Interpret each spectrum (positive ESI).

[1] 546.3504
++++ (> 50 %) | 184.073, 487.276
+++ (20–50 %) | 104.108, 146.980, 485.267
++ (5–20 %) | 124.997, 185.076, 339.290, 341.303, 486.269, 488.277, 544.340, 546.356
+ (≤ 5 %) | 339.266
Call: The ion is C26H54NNaO7P+. A better scan would help confirm this. Confidence 0.98. Eluted at 409 s.
Annotated peaks: m/z 546.356 precursor | m/z 487.276 C23H45NaO7P+ | m/z 341.303 C21H41O3+ | m/z 339.290 C21H39O3+ | m/z 104.108 C5H14NO+

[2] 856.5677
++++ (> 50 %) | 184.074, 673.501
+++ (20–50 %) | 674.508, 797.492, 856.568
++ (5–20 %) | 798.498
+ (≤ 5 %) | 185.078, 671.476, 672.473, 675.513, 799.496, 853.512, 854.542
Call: Ion formula probably C44H84NNaO11P+. Confidence 0.59. Eluted at 413 s.
Annotated peaks: m/z 856.568 precursor | m/z 797.492 C41H75NaO11P+

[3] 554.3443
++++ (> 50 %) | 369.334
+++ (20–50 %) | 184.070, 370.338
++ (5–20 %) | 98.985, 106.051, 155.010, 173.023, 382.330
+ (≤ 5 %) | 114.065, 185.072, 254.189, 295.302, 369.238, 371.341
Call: Likely the lipid LPS 20:0 (C26H52NO9P, [M+H]+). Confidence 0.74. Eluted at 433 s.
Annotated peaks: m/z 382.330 C23H44NO3+ | m/z 369.334 C23H45O3+ | m/z 369.238 C17H38O6P+ | m/z 155.010 C3H8O5P+ | m/z 98.985 H4O4P+

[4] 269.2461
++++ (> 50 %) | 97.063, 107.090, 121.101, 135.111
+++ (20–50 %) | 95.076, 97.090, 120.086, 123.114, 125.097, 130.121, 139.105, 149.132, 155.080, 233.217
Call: C17H33O2+; most likely C17H32O2 as [M+H]+. No structure assigned. Much of the strong signal is not assigned to this ion. Eluted at 444 s.

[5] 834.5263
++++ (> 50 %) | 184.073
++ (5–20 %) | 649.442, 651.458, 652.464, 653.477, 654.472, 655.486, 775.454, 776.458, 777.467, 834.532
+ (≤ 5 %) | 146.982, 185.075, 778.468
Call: Ion formula probably C44H78NNaO10P+. Likely class: Glycerophospholipids. Confidence 0.58. Eluted at 454 s.
Annotated peaks: m/z 834.532 precursor | m/z 777.467 C41H71NaO10P+ | m/z 775.454 C41H69NaO10P+ | m/z 146.982 C2H5NaO4P+

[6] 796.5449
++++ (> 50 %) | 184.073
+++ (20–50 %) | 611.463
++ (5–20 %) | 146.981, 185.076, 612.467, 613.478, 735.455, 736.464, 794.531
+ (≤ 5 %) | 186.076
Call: Ion formula probably C42H80NNaO9P+. Confidence 0.64. Eluted at 462 s.
Annotated peaks: m/z 146.981 C2H5NaO4P+

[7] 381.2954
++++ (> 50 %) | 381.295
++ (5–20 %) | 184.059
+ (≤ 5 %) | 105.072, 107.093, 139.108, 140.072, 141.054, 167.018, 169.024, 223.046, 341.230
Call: The ion is C21H42NaO4+. This ion alone may not settle the call. Eluted at 463 s.

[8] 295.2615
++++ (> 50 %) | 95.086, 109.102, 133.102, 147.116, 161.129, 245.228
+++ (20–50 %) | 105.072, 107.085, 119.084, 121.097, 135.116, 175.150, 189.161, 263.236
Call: The ion is C19H35O2+. A better scan would help confirm this. Confidence 0.91. Eluted at 484 s.
Annotated peaks: m/z 263.236 C18H31O+ | m/z 245.228 C18H29+ | m/z 147.116 C11H15+ | m/z 135.116 C10H15+ | m/z 133.102 C10H13+ | m/z 119.084 C9H11+ | m/z 109.102 C8H13+ | m/z 107.085 C8H11+ | m/z 95.086 C7H11+

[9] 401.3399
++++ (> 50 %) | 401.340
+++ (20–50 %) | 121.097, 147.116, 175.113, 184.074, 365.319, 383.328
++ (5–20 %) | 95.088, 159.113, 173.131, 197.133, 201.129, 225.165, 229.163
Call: Mass differences fit H2O to 383.328, 2 H2O to 365.319. No formula scored well. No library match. Eluted at 484 s.

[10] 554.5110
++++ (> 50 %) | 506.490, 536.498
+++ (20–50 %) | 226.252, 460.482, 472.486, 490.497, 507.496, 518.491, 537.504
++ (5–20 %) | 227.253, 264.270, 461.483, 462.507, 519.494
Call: The ion is C34H68NO4+. A better scan would help confirm this. Eluted at 492 s.

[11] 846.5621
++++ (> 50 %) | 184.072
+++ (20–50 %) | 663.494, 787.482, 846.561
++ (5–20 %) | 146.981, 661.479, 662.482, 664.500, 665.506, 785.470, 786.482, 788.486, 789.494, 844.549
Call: Ion formula probably C46H82NNaO9P+. This spectrum alone may not be enough to confirm it. Confidence 0.61. Eluted at 493 s.
Annotated peaks: m/z 846.561 precursor | m/z 787.482 C43H73NaO9P+ | m/z 146.981 C2H5NaO4P+

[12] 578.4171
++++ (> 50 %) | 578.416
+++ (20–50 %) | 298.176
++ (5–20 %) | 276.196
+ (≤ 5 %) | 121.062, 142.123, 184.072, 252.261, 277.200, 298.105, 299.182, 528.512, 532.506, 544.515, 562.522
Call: Ion formula probably C35H57NNaO4+. Confidence 0.67. Eluted at 508 s.
Annotated peaks: m/z 578.416 precursor | m/z 298.176 C17H25NNaO2+ | m/z 276.196 C17H26NO2+ | m/z 121.062 C6H10NaO+

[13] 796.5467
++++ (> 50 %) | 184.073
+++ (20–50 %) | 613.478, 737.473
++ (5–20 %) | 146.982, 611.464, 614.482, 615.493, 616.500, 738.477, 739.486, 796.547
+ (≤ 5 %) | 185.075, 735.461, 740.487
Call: Ion formula probably C42H80NNaO9P+. Confidence 0.64. Eluted at 513 s.
Annotated peaks: m/z 796.547 precursor | m/z 739.486 C39H73NaO9P+ | m/z 737.473 C39H71NaO9P+ | m/z 146.982 C2H5NaO4P+

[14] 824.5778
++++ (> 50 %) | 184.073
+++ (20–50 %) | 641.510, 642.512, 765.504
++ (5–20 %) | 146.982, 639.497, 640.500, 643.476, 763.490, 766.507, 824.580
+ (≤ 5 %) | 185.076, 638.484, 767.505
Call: Ion formula probably C44H84NNaO9P+. Confidence 0.54. Eluted at 518 s.
Annotated peaks: m/z 824.580 precursor | m/z 765.504 C41H75NaO9P+ | m/z 146.982 C2H5NaO4P+

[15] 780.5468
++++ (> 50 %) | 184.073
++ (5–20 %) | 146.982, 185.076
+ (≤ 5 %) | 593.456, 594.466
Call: A weak lead: PC 36:5, C44H78NO8P, [M+H]+. A better scan would help confirm this. Confidence 0.54. Eluted at 519 s.

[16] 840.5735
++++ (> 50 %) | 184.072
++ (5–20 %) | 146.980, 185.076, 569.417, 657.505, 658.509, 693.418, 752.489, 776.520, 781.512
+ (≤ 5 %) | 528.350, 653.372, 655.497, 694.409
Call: C46H83NO10P+; most likely C46H82NO10P as [M+H]+. No structure assigned. Confidence 0.77. Eluted at 520 s.
Annotated peaks: m/z 776.520 C44H75NO8P+ | m/z 752.489 C41H71NO9P+ | m/z 655.497 C41H67O6+

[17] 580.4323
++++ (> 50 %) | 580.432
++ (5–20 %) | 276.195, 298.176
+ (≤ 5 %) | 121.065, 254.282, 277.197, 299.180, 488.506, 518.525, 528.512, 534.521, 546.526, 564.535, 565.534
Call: Tentative formulas, best first: C30H63NO7P+ 0.60. The first would be C30H62NO7P as [M+H]+. If C30H63NO7P+: fragments: 298.176 C12H29NO5P+, 276.195 C17H26NO2+, 254.282 C17H36N+, 121.065 C8H9O+. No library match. Eluted at 525 s.

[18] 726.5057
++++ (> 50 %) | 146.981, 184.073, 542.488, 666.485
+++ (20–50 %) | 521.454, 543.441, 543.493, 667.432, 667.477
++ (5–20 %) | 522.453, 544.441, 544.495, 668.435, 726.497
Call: Mass differences fit C3H9N to 667.432, C2H4O2 to 666.485. No formula scored well. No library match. Eluted at 525 s.

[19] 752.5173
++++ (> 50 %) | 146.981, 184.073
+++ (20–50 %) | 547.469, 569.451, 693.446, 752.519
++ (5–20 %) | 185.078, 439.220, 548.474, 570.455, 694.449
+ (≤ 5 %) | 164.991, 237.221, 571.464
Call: Ion formula probably C42H75NO8P+. Confidence 0.50. Eluted at 531 s.
Annotated peaks: m/z 752.519 precursor | m/z 693.446 C39H66O8P+ | m/z 547.469 C35H63O4+ | m/z 237.221 C16H29O+

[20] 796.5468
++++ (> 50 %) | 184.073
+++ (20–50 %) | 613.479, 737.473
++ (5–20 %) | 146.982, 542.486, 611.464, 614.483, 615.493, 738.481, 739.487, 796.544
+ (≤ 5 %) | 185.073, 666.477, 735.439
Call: Ion formula probably C42H80NNaO9P+. Confidence 0.64. Eluted at 536 s.
Annotated peaks: m/z 796.544 precursor | m/z 739.487 C39H73NaO9P+ | m/z 737.473 C39H71NaO9P+ | m/z 666.477 C36H70NNaO6P+ | m/z 146.982 C2H5NaO4P+

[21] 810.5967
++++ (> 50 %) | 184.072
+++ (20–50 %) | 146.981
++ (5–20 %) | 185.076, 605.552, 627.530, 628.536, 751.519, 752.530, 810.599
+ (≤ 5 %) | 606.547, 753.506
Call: Likely the lipid PC 38:4 (C46H84NO8P, [M+H]+). A better scan would help confirm this. Confidence 0.86. Eluted at 538 s.
Annotated peaks: m/z 606.547 C38H72NO4+ | m/z 605.552 C39H73O4+

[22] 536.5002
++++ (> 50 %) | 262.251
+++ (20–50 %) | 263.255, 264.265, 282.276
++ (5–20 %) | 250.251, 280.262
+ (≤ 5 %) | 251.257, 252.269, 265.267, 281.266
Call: A weak lead: Cer 34:2;O2, C34H65NO3, [M+H]+. Confidence 0.54. Eluted at 544 s.
Annotated peaks: m/z 280.262 C18H34NO+ | m/z 262.251 C18H32N+ | m/z 252.269 C17H34N+ | m/z 250.251 C17H32N+

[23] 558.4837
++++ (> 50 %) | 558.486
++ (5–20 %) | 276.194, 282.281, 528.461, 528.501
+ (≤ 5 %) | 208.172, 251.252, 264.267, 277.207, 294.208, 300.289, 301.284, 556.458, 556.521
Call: Ion formula probably C36H64NO3+. A better scan would help confirm this. Eluted at 545 s.

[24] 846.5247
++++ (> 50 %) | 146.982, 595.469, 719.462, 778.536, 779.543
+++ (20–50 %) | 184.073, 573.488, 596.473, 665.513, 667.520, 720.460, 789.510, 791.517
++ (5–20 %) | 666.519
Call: Ion formula probably C45H78NNaO10P+. This ion alone may not settle the call. Confidence 0.68. Eluted at 548 s.
Annotated peaks: m/z 789.510 C45H74O9P+ | m/z 146.982 C2H5NaO4P+

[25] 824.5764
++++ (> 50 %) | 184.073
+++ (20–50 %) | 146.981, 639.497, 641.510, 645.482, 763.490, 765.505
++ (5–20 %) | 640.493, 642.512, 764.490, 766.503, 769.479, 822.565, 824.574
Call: C46H83NO9P+; most likely C46H82NO9P as [M+H]+. No structure assigned. A better scan would help confirm this. Confidence 0.84. Eluted at 549 s.
Annotated peaks: m/z 824.574 precursor | m/z 766.503 C42H73NO9P+ | m/z 765.505 C43H74O9P+

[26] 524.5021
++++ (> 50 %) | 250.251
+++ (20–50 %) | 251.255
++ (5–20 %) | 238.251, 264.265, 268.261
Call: Likely the lipid Cer 33:1;O2 (C33H65NO3, [M+H]+). A better scan would help confirm this. Confidence 0.87. Eluted at 551 s.
Annotated peaks: m/z 250.251 C17H32N+ | m/z 238.251 C16H32N+

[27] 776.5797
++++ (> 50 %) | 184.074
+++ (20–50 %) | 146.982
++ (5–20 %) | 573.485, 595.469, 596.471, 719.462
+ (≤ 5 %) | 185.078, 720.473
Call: Ion formula probably C42H83NO9P+. Confidence 0.62. Eluted at 555 s.

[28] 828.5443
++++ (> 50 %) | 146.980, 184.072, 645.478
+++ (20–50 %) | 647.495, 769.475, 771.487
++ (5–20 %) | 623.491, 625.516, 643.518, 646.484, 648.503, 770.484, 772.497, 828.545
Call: Ion formula probably C46H80NNaO8P+. A better scan would help confirm this. Confidence 0.90. Eluted at 564 s.
Annotated peaks: m/z 828.545 precursor | m/z 771.487 C43H73NaO8P+ | m/z 769.475 C43H71NaO8P+

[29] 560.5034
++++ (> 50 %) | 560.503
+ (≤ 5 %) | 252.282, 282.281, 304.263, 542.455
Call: Likely the lipid Cer 34:1;O2 (C34H67NO3, [M+Na]+). This ion alone may not settle the call. Confidence 0.81. Eluted at 567 s.
Annotated peaks: m/z 560.503 precursor | m/z 282.281 C18H36NO+

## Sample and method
Source given for the study: animalia
Acquired on: maXis
Preparation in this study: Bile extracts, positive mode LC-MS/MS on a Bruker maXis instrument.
Material: bile
Method: positive mode LC-MS/MS, maXis
Data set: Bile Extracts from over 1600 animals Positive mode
